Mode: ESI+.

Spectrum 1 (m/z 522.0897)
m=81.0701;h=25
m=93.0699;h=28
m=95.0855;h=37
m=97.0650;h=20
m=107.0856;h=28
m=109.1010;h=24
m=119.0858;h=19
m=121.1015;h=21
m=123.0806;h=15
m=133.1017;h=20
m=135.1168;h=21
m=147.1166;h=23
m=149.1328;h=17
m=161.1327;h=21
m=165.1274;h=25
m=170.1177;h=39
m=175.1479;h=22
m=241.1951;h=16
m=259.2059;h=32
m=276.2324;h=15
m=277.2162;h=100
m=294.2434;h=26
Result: Low-mass fragments fit 170.1177 C9H16NO2+, 165.1274 C11H17O+, 161.1327 C12H17+, 149.1328 C11H17+, 147.1166 C11H15+, 135.1168 C10H15+, 133.1017 C10H13+, 121.1015 C9H13+, 119.0858 C9H11+, 109.1010 C8H13+, 107.0856 C8H11+, 97.0650 C6H9O+, 95.0855 C7H11+, 93.0699 C7H9+, 81.0701 C6H9+. Observed at 592 s.

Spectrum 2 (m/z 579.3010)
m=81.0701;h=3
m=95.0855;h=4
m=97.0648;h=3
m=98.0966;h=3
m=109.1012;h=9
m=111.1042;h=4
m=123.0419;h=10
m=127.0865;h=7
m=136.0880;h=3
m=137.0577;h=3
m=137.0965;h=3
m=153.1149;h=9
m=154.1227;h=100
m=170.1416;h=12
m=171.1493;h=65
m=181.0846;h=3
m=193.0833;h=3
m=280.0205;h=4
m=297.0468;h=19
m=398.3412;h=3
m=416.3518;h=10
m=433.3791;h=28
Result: Low-mass fragments fit 171.1493 C9H19N2O+, 154.1227 C9H16NO+, 127.0865 C6H11N2O+, 109.1012 C8H13+. Observed at 646 s.

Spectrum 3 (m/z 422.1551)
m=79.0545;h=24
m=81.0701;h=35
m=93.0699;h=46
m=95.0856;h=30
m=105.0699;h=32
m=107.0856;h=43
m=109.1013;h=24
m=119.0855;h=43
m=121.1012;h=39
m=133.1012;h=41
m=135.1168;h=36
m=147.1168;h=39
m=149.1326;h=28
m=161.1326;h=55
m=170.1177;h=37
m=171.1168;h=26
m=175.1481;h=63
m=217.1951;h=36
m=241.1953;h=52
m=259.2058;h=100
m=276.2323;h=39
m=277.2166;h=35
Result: Low-mass fragments fit 171.1168 C13H15+, 170.1177 C9H16NO2+, 161.1326 C12H17+, 149.1326 C11H17+, 147.1168 C11H15+, 135.1168 C10H15+, 133.1012 C10H13+, 121.1012 C9H13+, 119.0855 C9H11+, 109.1013 C8H13+, 107.0856 C8H11+, 105.0699 C8H9+, 95.0856 C7H11+, 93.0699 C7H9+, 81.0701 C6H9+, 79.0545 C6H7+. Candidate ion formulas, none certain: C15H30NNaO9P+, score 0.22; C21H29NO4PS+, score 0.09. Observed at 633 s.

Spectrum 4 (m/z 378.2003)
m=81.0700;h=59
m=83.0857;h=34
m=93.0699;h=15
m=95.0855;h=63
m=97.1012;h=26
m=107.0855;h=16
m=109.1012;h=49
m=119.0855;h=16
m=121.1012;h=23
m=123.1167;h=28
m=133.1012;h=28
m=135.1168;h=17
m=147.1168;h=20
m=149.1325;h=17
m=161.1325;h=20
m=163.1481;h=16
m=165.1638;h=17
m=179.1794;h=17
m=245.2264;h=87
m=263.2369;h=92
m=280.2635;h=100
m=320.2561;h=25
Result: Low-mass fragments fit 165.1638 C12H21+, 163.1481 C12H19+, 161.1325 C12H17+, 149.1325 C11H17+, 147.1168 C11H15+, 135.1168 C10H15+, 133.1012 C10H13+, 123.1167 C9H15+, 121.1012 C9H13+, 119.0855 C9H11+, 109.1012 C8H13+, 107.0855 C8H11+, 97.1012 C7H13+, 95.0855 C7H11+, 93.0699 C7H9+, 83.0857 C6H11+, 81.0700 C6H9+. Observed at 632 s.

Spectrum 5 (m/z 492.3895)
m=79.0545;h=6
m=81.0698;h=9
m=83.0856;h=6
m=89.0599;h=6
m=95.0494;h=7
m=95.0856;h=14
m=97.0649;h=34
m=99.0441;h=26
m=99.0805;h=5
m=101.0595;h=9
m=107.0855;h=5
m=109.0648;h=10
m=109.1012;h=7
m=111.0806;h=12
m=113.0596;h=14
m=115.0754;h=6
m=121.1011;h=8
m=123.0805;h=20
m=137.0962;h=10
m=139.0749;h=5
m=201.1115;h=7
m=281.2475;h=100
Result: Ion formula probably C26H54NO7+. Another ion of the same compound would help confirm this. (p = 0.85). Observed at 669 s.
Fragment ions: 201.1115: C10H17O4+ | 139.0749: C8H11O2+ | 137.0962: C9H13O+ | 121.1011: C9H13+ | 115.0754: C6H11O2+ | 113.0596: C6H9O2+ | 111.0806: C7H11O+ | 109.1012: C8H13+ | 109.0648: C7H9O+ | 107.0855: C8H11+ | 101.0595: C5H9O2+ | 99.0805: C6H11O+ | 99.0441: C5H7O2+ | 97.0649: C6H9O+ | 95.0856: C7H11+ | 95.0494: C6H7O+ | 83.0856: C6H11+ | 81.0698: C6H9+ | 79.0545: C6H7+

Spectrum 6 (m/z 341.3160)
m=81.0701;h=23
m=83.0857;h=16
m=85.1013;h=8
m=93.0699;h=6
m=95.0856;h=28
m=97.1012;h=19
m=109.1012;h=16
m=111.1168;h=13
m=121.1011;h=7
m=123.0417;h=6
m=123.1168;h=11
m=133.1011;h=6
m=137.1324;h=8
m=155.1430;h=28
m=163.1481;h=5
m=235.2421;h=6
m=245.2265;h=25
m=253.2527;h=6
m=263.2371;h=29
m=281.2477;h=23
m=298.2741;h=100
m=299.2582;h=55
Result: Low-mass fragments fit 163.1481 C12H19+, 155.1430 C10H19O+, 137.1324 C10H17+, 133.1011 C10H13+, 123.1168 C9H15+, 121.1011 C9H13+, 111.1168 C8H15+, 109.1012 C8H13+, 97.1012 C7H13+, 95.0856 C7H11+, 93.0699 C7H9+, 85.1013 C6H13+, 83.0857 C6H11+, 81.0701 C6H9+. Observed at 632 s.

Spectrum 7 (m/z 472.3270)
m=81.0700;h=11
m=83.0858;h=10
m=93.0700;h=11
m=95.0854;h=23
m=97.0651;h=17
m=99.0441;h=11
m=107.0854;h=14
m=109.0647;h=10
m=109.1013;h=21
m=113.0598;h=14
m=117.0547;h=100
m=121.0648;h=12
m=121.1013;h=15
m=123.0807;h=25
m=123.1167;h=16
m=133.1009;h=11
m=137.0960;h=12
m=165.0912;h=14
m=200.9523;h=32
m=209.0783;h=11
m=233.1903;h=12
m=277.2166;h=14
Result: Ion C25H46NO7+, likely [M+NH4]+ of C25H42O7; structure open. (p = 0.90). Observed at 647 s.
Fragment ions: 277.2166: C18H29O2+ | 233.1903: C16H25O+ | 165.0912: C10H13O2+ | 137.0960: C9H13O+ | 133.1009: C10H13+ | 123.1167: C9H15+ | 121.1013: C9H13+ | 121.0648: C8H9O+ | 117.0547: C5H9O3+ | 113.0598: C6H9O2+ | 109.1013: C8H13+ | 109.0647: C7H9O+ | 107.0854: C8H11+ | 99.0441: C5H7O2+ | 97.0651: C6H9O+ | 95.0854: C7H11+ | 93.0700: C7H9+ | 83.0858: C6H11+ | 81.0700: C6H9+

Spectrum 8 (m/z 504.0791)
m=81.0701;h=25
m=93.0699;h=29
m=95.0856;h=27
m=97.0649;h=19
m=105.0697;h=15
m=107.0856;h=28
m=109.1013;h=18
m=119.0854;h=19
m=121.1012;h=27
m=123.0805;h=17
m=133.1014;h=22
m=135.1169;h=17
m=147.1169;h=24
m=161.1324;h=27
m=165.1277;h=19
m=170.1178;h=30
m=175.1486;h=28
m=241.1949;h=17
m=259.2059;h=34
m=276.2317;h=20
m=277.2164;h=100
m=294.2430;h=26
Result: Low-mass fragments fit 170.1178 C9H16NO2+, 165.1277 C11H17O+, 161.1324 C12H17+, 147.1169 C11H15+, 135.1169 C10H15+, 133.1014 C10H13+, 121.1012 C9H13+, 119.0854 C9H11+, 109.1013 C8H13+, 107.0856 C8H11+, 105.0697 C8H9+, 97.0649 C6H9O+, 95.0856 C7H11+, 93.0699 C7H9+, 81.0701 C6H9+. Observed at 591 s.

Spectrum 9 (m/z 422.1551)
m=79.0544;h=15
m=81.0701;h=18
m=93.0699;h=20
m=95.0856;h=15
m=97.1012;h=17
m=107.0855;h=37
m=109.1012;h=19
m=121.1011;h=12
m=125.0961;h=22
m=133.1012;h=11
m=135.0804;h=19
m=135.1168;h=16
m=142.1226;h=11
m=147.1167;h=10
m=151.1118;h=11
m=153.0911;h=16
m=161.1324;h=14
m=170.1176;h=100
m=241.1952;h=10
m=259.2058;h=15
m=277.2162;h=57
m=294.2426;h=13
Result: Low-mass fragments fit 170.1176 C9H16NO2+, 161.1324 C12H17+, 151.1118 C10H15O+, 147.1167 C11H15+, 142.1226 C8H16NO+, 135.1168 C10H15+, 135.0804 C9H11O+, 133.1012 C10H13+, 125.0961 C8H13O+, 121.1011 C9H13+, 109.1012 C8H13+, 107.0855 C8H11+, 97.1012 C7H13+, 95.0856 C7H11+, 93.0699 C7H9+, 81.0701 C6H9+, 79.0544 C6H7+. Candidate ion formulas, none certain: C21H29NO4PS+, score 0.10. Observed at 587 s.

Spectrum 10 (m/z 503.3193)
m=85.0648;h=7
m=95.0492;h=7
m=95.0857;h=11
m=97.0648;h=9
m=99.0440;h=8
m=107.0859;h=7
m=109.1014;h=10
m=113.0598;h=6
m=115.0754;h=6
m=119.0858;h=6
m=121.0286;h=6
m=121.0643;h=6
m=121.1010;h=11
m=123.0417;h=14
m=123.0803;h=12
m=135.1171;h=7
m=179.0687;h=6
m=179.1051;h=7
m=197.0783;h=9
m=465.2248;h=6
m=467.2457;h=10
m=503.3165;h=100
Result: Ion C24H48NaO9+, likely [M+Na]+ of C24H48O9; structure open. Another ion of the same compound would help confirm this. (p = 0.79). Observed at 606 s.
Fragment ions: 503.3165: C24H48NaO9+ precursor | 197.0783: C8H14NaO4+ | 179.1051: C9H16NaO2+ | 135.1171: C10H15+ | 123.0417: C5H8NaO2+ | 121.1010: C9H13+ | 121.0643: C8H9O+ | 121.0286: C7H5O2+ | 119.0858: C9H11+ | 115.0754: C6H11O2+ | 113.0598: C6H9O2+ | 109.1014: C8H13+ | 107.0859: C8H11+ | 99.0440: C5H7O2+ | 97.0648: C6H9O+ | 95.0857: C7H11+ | 95.0492: C6H7O+ | 85.0648: C5H9O+

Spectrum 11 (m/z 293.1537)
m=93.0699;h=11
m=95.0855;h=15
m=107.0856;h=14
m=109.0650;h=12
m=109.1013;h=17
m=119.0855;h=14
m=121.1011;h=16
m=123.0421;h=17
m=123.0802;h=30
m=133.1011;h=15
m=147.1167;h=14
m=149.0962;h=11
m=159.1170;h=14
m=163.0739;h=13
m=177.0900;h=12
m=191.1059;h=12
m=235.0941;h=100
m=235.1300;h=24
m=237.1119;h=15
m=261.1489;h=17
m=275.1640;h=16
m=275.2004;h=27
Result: Low-mass fragments fit 159.1170 C12H15+, 149.0962 C10H13O+, 147.1167 C11H15+, 133.1011 C10H13+, 121.1011 C9H13+, 119.0855 C9H11+, 109.1013 C8H13+, 109.0650 C7H9O+, 107.0856 C8H11+, 95.0855 C7H11+, 93.0699 C7H9+. Observed at 611 s.

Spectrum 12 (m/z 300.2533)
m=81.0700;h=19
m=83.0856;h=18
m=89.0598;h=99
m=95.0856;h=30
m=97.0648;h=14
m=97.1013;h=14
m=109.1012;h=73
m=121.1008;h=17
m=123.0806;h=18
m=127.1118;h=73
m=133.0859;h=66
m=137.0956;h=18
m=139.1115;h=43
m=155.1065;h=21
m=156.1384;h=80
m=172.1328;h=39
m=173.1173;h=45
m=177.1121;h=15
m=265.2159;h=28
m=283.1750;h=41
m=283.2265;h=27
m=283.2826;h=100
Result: Composition C17H34NO3+; not identified further. (p = 0.98). Observed at 603 s.
Fragment ions: 283.2265: C17H31O3+ loss of NH3 | 265.2159: C17H29O2+ loss of H2O + NH3 | 173.1173: C9H17O3+ | 172.1328: C9H18NO2+ | 156.1384: C9H18NO+ | 155.1065: C9H15O2+ | 139.1115: C9H15O+ | 137.0956: C9H13O+ | 127.1118: C8H15O+ | 121.1008: C9H13+ | 109.1012: C8H13+ | 97.1013: C7H13+ | 97.0648: C6H9O+ | 95.0856: C7H11+ | 83.0856: C6H11+ | 81.0700: C6H9+

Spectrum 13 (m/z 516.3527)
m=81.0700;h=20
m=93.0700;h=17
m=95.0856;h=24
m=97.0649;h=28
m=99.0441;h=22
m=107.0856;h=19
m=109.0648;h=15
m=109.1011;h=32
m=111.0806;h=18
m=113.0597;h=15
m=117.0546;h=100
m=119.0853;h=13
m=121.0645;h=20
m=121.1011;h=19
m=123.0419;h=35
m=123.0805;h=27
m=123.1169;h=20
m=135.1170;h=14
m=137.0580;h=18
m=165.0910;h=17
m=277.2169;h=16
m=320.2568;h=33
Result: Ion C27H50NO8+, likely [M+NH4]+ of C27H46O8; structure open. (p = 0.80). Observed at 647 s.
Fragment ions: 277.2169: C18H29O2+ | 165.0910: C10H13O2+ | 135.1170: C10H15+ | 123.1169: C9H15+ | 121.1011: C9H13+ | 121.0645: C8H9O+ | 119.0853: C9H11+ | 117.0546: C5H9O3+ | 113.0597: C6H9O2+ | 111.0806: C7H11O+ | 109.1011: C8H13+ | 109.0648: C7H9O+ | 107.0856: C8H11+ | 99.0441: C5H7O2+ | 97.0649: C6H9O+ | 95.0856: C7H11+ | 93.0700: C7H9+ | 81.0700: C6H9+

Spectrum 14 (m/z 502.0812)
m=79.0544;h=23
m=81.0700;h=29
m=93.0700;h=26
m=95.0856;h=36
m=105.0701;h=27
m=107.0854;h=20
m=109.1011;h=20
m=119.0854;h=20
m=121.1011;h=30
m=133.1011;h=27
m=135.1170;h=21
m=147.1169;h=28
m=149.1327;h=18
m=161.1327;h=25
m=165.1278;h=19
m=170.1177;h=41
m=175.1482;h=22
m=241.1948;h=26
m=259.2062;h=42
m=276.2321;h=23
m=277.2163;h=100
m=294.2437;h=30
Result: Low-mass fragments fit 170.1177 C9H16NO2+, 165.1278 C11H17O+, 161.1327 C12H17+, 149.1327 C11H17+, 147.1169 C11H15+, 135.1170 C10H15+, 133.1011 C10H13+, 121.1011 C9H13+, 119.0854 C9H11+, 109.1011 C8H13+, 107.0854 C8H11+, 105.0701 C8H9+, 95.0856 C7H11+, 93.0700 C7H9+, 81.0700 C6H9+, 79.0544 C6H7+. Observed at 591 s.

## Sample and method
Source given for the study: environmental samples
Instrument: Q Exactive
Preparation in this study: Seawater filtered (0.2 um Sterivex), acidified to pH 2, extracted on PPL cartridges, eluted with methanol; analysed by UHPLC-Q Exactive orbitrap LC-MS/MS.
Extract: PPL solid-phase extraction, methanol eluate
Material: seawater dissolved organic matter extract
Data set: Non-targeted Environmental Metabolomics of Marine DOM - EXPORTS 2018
